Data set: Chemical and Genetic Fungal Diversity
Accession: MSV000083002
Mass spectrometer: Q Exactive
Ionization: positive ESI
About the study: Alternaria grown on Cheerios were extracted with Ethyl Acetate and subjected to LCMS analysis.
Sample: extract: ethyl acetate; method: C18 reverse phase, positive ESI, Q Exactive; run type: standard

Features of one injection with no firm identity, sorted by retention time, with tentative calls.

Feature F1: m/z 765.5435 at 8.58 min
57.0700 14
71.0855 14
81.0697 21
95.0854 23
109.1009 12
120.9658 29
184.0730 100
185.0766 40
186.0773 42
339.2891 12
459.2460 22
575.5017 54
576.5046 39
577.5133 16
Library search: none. No formula scored well. Fragments with one fitting formula: 109.1009 C8H13+, 95.0854 C7H11+, 81.0697 C6H9+, 71.0855 C5H11+, 57.0700 C4H9+.

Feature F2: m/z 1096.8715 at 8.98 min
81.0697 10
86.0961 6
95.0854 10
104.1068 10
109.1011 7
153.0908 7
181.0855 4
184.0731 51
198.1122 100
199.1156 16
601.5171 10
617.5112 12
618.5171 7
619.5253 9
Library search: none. No formula scored well. Fragments with one fitting formula: 109.1011 C8H13+, 104.1068 C5H14NO+, 95.0854 C7H11+, 86.0961 C5H12N+, 81.0697 C6H9+.

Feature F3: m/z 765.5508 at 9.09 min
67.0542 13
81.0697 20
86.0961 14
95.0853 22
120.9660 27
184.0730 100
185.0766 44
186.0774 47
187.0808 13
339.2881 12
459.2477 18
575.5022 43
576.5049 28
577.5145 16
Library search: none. No formula scored well. Fragments with one fitting formula: 95.0853 C7H11+, 86.0961 C5H12N+, 81.0697 C6H9+, 67.0542 C5H7+.

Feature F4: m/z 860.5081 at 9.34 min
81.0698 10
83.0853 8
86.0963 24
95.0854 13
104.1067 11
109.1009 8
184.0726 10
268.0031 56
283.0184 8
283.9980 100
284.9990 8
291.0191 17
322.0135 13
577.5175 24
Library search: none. No formula scored well. Fragments with one fitting formula: 109.1009 C8H13+, 104.1067 C5H14NO+, 95.0854 C7H11+, 86.0963 C5H12N+, 83.0853 C6H11+, 81.0698 C6H9+.

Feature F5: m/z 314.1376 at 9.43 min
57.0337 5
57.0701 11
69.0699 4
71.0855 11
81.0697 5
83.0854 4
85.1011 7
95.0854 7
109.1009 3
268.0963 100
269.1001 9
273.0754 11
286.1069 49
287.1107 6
Likely Coumarin 314, CCOC(=O)c1cc2cc3c4c(c2oc1=O)CCCN4CCC3 (C18H19NO4, [M+H]+). Likely class: Coumarins and derivatives.
Possible structures for C18H19NO4 [M+H]+ (probability): Coumarin 314, CCOC(=O)c1cc2cc3c4c(c2oc1=O)CCCN4CCC3 (81%); something else (19%)
Peak assignments: 57.0337 = C3H5O+; 57.0701 = C4H9+; 69.0699 = C5H9+; 71.0855 = C5H11+; 81.0697 = C6H9+; 85.1011 = C6H13+; 95.0854 = C7H11+; 268.0963 = C16H14NO3+ (C2H6O lost); 286.1069 = C16H16NO4+ (C2H4 lost)

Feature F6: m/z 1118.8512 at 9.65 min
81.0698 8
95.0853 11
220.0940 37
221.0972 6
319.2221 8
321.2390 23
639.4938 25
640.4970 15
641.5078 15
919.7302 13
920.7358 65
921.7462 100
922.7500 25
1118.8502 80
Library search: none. No formula scored well. Fragments with one fitting formula: 95.0853 C7H11+, 81.0698 C6H9+.

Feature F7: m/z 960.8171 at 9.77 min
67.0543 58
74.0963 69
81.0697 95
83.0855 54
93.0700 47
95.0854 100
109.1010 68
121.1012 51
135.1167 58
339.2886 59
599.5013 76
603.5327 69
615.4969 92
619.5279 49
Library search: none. No formula scored well. Fragments with one fitting formula: 135.1167 C10H15+, 121.1012 C9H13+, 109.1010 C8H13+, 95.0854 C7H11+, 93.0700 C7H9+, 83.0855 C6H11+, 81.0697 C6H9+, 74.0963 C4H12N+, 67.0543 C5H7+.

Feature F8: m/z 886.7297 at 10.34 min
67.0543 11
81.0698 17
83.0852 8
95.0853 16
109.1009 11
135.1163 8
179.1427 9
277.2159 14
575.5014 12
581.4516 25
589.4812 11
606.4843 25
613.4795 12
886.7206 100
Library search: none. No formula scored well. Fragments with one fitting formula: 135.1163 C10H15+, 109.1009 C8H13+, 95.0853 C7H11+, 83.0852 C6H11+, 81.0698 C6H9+, 67.0543 C5H7+.

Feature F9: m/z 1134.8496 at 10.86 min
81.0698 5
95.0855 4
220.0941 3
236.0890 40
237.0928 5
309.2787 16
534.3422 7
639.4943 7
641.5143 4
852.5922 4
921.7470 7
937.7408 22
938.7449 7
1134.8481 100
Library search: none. No formula scored well. Fragments with one fitting formula: 95.0855 C7H11+, 81.0698 C6H9+.

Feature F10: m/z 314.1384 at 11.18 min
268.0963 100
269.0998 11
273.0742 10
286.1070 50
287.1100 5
Likely Coumarin 314, CCOC(=O)c1cc2cc3c4c(c2oc1=O)CCCN4CCC3 or a close isomer (C18H19NO4, [M+H]+).
Possible structures for C18H19NO4 [M+H]+ (probability): Coumarin 314, CCOC(=O)c1cc2cc3c4c(c2oc1=O)CCCN4CCC3 (43%); something else (57%)
Peak assignments: 268.0963 = C16H14NO3+ (C2H6O lost); 286.1070 = C16H16NO4+ (C2H4 lost)

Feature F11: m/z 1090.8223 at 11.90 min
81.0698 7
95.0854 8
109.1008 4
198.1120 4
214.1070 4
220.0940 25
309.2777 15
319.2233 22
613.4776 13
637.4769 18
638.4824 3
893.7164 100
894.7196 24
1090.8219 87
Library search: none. No formula scored well. Fragments with one fitting formula: 95.0854 C7H11+, 81.0698 C6H9+.

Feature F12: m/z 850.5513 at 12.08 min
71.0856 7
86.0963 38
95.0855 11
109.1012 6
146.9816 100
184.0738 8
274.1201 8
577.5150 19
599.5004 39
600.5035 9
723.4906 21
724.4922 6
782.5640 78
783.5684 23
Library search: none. No formula scored well. Fragments with one fitting formula: 109.1012 C8H13+, 95.0855 C7H11+, 86.0963 C5H12N+, 71.0856 C5H11+.
